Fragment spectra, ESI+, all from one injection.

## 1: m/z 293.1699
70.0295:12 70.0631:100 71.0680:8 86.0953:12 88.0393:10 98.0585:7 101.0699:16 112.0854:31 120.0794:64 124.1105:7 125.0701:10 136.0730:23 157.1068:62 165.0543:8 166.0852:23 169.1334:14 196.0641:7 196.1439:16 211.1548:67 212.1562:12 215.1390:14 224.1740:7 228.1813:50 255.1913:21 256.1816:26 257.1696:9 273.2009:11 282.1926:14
Small ions: 124.1105 C8H14N+, 112.0854 C5H10N3+, 101.0699 C4H9N2O+, 88.0393 C3H6NO2+, 86.0953 C5H12N+. Formula: undetermined. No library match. Elutes at 1.5 min.

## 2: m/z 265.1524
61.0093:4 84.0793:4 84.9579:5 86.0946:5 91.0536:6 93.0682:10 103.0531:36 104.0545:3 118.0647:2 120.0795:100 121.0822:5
[M+H]+ of C14H20N2O3; a weak lead is Phenylalanylvaline, CC(C)C(NC(=O)C(N)Cc1ccccc1)C(=O)O or something close to it. Class: Carboxylic acids and derivatives. A better scan would help confirm this. Elutes at 1.7 min.
Ranked candidates for C14H20N2O3 [M+H]+: 0.66 Phenylalanylvaline, CC(C)C(NC(=O)C(N)Cc1ccccc1)C(=O)O; 0.34 something else
Peak assignments: 120.0795 C8H10N+; 103.0531 C8H7+; 93.0682 C7H9+; 91.0536 C7H7+; 86.0946 C5H12N+

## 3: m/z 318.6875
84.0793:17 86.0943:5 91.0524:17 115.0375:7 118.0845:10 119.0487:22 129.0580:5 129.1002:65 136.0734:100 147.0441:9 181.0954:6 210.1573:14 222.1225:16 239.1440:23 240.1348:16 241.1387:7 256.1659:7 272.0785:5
Small ions: 118.0845 C5H12NO2+, 115.0375 C5H7O3+, 84.0793 C5H10N+. Commonly read as 84.0793 (lysine or pipecolate immonium), though other structures fit. Formula: undetermined. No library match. Elutes at 1.8 min.

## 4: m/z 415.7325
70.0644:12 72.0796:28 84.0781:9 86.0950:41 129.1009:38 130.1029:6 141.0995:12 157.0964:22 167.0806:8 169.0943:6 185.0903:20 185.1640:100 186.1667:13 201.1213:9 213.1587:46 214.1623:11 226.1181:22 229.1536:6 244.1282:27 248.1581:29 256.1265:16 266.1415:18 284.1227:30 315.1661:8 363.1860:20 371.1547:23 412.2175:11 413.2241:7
Small ions: 86.0950 C5H12N+, 72.0796 C4H10N+, 70.0644 C4H8N+. Commonly read as 86.0950 (leucine or isoleucine immonium), though other structures fit. Formula: undetermined. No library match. Elutes at 2.2 min.

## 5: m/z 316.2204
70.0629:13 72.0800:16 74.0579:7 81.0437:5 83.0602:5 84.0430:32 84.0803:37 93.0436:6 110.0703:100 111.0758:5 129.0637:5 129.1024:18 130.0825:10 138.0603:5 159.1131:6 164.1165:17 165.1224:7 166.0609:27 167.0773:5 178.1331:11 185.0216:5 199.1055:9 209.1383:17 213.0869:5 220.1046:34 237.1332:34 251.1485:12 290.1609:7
Small ions: 93.0436 C5H5N2+, 84.0803 C5H10N+, 84.0430 C4H6NO+, 83.0602 C4H7N2+, 72.0800 C4H10N+. Commonly read as 84.0803 (lysine or pipecolate immonium), 84.0430 (glutamate or glutamine fragment), though other structures fit. Formula: undetermined. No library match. Elutes at 2.3 min.

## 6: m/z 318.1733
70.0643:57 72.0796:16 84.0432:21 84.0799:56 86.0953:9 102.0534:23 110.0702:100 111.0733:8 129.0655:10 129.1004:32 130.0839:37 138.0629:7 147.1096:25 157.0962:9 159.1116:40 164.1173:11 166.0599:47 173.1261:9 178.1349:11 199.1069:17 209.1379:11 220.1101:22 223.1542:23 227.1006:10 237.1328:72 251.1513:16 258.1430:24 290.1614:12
Small ions: 102.0534 C4H8NO2+, 86.0953 C5H12N+, 84.0799 C5H10N+, 84.0432 C4H6NO+, 72.0796 C4H10N+, 70.0643 C4H8N+. Commonly read as 84.0799 (lysine or pipecolate immonium), 84.0432 (glutamate or glutamine fragment), 70.0643 (proline immonium), though other structures fit. Formula: undetermined. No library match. Elutes at 2.3 min.

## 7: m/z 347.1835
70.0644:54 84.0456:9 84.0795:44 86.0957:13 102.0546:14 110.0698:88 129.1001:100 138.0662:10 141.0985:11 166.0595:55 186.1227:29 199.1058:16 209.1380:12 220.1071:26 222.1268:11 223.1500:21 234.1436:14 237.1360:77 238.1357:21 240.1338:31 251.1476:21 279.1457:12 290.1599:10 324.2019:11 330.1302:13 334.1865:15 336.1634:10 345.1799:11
Small ions: 110.0698 C5H8N3+, 102.0546 C4H8NO2+, 86.0957 C5H12N+, 84.0795 C5H10N+, 70.0644 C4H8N+. Commonly read as 110.0698 (histidine immonium), 84.0795 (lysine or pipecolate immonium), 70.0644 (proline immonium), though other structures fit. Formula: undetermined. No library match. Elutes at 2.3 min.

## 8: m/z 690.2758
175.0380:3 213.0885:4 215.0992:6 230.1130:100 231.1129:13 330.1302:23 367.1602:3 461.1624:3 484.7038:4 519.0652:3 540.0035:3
C27H44N7O12S+; most likely C27H43N7O12S as [M+H]+. No structure assigned. Class: Carboxylic acids and derivatives. Elutes at 2.3 min.
Ranked candidates for C27H43N7O12S [M+H]+: 0.11 CSCCC(NC(=O)C(CC(=O)O)NC(=O)C(NC(=O)C(N)CC(=O)O)C(C)C)C(=O)N1CCCC1C(=O)NC(CC(N)=O)C(=O)O (in silico); 0.89 something else

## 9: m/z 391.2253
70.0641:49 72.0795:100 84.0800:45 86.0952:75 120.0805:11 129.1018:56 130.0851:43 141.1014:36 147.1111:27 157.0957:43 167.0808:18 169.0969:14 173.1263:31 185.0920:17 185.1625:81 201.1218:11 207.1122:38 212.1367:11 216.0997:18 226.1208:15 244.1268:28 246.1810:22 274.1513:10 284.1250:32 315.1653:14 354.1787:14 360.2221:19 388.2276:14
Small ions: 147.1111 C6H15N2O2+, 141.1014 C7H13N2O+, 129.1018 C6H13N2O+, 120.0805 C8H10N+, 86.0952 C5H12N+, 84.0800 C5H10N+, 72.0795 C4H10N+, 70.0641 C4H8N+. Commonly read as 86.0952 (leucine or isoleucine immonium), 84.0800 (lysine or pipecolate immonium), 70.0641 (proline immonium), though other structures fit. Formula: undetermined. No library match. Elutes at 2.4 min.

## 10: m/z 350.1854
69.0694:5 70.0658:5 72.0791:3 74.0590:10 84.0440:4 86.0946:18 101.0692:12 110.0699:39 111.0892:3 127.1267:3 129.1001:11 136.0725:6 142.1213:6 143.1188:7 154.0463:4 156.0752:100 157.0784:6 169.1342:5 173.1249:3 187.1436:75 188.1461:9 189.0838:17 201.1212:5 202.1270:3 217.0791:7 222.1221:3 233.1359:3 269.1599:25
Small ions: 110.0699 C5H8N3+, 101.0692 C4H9N2O+, 86.0946 C5H12N+, 74.0590 C3H8NO+, 69.0694 C5H9+. Commonly read as 110.0699 (histidine immonium), 86.0946 (leucine or isoleucine immonium), though other structures fit. Formula: undetermined. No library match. Elutes at 2.4 min.

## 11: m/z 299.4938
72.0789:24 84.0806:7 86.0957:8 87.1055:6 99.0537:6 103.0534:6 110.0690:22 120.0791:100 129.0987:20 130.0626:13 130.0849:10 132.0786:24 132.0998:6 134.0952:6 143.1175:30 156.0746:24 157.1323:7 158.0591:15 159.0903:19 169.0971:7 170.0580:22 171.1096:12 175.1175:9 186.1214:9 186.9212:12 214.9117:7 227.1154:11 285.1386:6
Small ions: 86.0957 C5H12N+, 84.0806 C5H10N+. Formula: undetermined. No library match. Elutes at 2.5 min.

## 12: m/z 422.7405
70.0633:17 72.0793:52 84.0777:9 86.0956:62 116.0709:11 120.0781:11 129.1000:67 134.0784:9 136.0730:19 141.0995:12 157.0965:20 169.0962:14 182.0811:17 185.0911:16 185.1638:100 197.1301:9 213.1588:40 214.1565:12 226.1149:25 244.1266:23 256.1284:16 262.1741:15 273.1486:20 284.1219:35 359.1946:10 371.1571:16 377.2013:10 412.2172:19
Small ions: 86.0956 C5H12N+, 72.0793 C4H10N+. Commonly read as 86.0956 (leucine or isoleucine immonium), though other structures fit. Formula: undetermined. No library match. Elutes at 2.6 min.

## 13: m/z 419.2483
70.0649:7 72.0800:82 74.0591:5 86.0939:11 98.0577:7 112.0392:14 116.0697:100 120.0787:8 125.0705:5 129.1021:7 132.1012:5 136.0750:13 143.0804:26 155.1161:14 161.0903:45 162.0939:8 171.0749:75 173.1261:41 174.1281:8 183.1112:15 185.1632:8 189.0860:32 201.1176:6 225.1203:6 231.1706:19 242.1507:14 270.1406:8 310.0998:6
[M+H]+ of C18H34N4O7; a weak lead is CC(C)CC(NC(=O)C(NC(=O)C(NC(=O)C(N)CO)C(C)O)C(C)C)C(=O)O or something close to it. Elutes at 2.6 min.
Ranked candidates for C18H34N4O7 [M+H]+: 0.22 CC(C)CC(NC(=O)C(NC(=O)C(NC(=O)C(N)CO)C(C)O)C(C)C)C(=O)O; 0.04 CCC(C)C(NC(=O)C(NC(=O)C(NC(=O)C(N)CO)C(C)O)C(C)C)C(=O)O (in silico); 0.74 something else
Peak assignments: 242.1507 C16H20NO+; 225.1203 C11H17N2O3+; 189.0860 C7H13N2O4+; 185.1632 C10H21N2O+; 183.1112 C9H15N2O2+; 173.1261 C8H17N2O2+; 171.0749 C7H11N2O3+; 161.0903 C6H13N2O3+; 155.1161 C8H15N2O+; 143.0804 C6H11N2O2+; 136.0750 C8H10NO+; 132.1012 C6H14NO2+; 129.1021 C6H13N2O+; 125.0705 C6H9N2O+; 120.0787 C8H10N+; 116.0697 C5H10NO2+; 112.0392 C5H6NO2+; 74.0591 C3H8NO+; 72.0800 C4H10N+; 70.0649 C4H8N+

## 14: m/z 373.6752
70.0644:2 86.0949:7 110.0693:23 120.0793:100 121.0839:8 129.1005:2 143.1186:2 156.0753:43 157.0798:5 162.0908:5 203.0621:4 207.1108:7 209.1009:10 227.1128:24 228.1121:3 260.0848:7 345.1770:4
Small ions: 120.0793 C8H10N+, 86.0949 C5H12N+. Commonly read as 120.0793 (phenylalanine immonium), though other structures fit. Formula: undetermined. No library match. Elutes at 2.6 min.

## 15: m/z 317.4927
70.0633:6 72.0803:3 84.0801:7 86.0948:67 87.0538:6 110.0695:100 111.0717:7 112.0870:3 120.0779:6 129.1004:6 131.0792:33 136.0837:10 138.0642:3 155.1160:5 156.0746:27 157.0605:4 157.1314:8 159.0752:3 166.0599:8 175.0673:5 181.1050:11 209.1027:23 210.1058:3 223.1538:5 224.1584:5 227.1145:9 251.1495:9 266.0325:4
Small ions: 87.0538 C3H7N2O+, 86.0948 C5H12N+, 84.0801 C5H10N+. Commonly read as 86.0948 (leucine or isoleucine immonium), though other structures fit. Formula: undetermined. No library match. Elutes at 2.7 min.

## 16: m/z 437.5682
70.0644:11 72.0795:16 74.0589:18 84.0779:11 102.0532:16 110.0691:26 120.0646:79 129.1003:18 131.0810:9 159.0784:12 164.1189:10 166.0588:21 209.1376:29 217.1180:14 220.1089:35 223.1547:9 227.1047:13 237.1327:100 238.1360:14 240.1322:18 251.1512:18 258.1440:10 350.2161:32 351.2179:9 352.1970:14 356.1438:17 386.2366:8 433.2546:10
Small ions: 120.0646 C4H10NO3+, 102.0532 C4H8NO2+, 74.0589 C3H8NO+, 72.0795 C4H10N+, 70.0644 C4H8N+. Formula: undetermined. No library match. Elutes at 2.7 min.

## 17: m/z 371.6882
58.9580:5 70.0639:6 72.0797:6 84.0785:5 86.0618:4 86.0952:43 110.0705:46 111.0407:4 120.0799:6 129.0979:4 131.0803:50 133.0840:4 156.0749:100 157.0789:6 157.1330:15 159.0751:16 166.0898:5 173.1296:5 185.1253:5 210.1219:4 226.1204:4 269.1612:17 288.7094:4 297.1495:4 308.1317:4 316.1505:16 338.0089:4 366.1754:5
Small ions: 157.1330 C8H17N2O+, 156.0749 C6H10N3O2+, 120.0799 C8H10N+, 86.0952 C5H12N+, 72.0797 C4H10N+, 70.0639 C4H8N+. Commonly read as 86.0952 (leucine or isoleucine immonium), though other structures fit. Formula: undetermined. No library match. Elutes at 2.7 min.

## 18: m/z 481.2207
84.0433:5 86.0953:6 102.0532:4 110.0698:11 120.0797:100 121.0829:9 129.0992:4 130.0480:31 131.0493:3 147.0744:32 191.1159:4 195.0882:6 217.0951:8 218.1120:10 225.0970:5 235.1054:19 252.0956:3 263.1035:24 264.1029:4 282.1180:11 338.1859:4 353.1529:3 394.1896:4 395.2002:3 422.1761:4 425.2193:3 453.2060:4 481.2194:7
Small ions: 147.0744 C5H11N2O3+, 120.0797 C8H10N+, 110.0698 C5H8N3+, 86.0953 C5H12N+, 84.0433 C4H6NO+. Commonly read as 120.0797 (phenylalanine immonium), though other structures fit. Formula: undetermined. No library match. Elutes at 2.7 min.

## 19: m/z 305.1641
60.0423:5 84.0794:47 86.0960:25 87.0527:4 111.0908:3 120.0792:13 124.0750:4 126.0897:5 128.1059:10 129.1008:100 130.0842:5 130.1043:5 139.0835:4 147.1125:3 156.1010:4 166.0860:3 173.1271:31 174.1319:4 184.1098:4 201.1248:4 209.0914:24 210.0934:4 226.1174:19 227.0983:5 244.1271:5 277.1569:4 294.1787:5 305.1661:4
Small ions: 120.0792 C8H10N+, 86.0960 C5H12N+, 84.0794 C5H10N+. Commonly read as 86.0960 (leucine or isoleucine immonium), 84.0794 (lysine or pipecolate immonium), though other structures fit. Formula: undetermined. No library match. Elutes at 2.7 min.

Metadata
Sample origin: Homo sapiens
MS platform: maXis
Preparation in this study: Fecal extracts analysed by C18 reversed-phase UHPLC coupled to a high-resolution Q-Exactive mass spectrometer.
Clinical group: ulcerative colitis
Material: feces
Project: IBD Severity Part 2 Human Samples
